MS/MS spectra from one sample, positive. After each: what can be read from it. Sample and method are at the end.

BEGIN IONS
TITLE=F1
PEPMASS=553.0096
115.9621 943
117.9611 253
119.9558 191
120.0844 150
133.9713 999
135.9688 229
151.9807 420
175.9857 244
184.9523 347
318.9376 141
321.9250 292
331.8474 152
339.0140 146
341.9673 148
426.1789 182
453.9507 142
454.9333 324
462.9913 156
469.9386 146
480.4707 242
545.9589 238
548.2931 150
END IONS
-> Reads as inorganic or metal-containing ion. tR 814 s.

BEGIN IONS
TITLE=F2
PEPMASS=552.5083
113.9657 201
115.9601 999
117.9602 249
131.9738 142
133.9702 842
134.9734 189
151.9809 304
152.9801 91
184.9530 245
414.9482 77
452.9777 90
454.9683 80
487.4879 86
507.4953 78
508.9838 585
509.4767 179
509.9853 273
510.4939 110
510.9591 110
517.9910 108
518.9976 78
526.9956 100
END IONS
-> Reads as inorganic or metal-containing ion. tR 819 s.

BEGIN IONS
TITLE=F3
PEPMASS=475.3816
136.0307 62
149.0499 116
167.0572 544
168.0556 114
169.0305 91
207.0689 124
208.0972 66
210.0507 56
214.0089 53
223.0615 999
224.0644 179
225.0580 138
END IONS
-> Reads as siloxane background ion. tR 836 s.

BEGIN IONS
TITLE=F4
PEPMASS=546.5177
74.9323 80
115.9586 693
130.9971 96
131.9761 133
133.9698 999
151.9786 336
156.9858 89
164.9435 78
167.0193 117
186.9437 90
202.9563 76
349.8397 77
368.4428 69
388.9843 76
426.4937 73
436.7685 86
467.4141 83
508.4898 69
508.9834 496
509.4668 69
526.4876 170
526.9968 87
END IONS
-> Reads as inorganic or metal-containing ion. tR 823 s.

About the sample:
Acquired on: maXis
Study design: Newly discovered amino acid conjugated bile acids produced by the microbiome are characterised.
Material: muricholic acid leucine conjugate standard
Run type: standard
Dilution: 1 in 50
Dataset: Novel Conjugate Bile Acids
Repository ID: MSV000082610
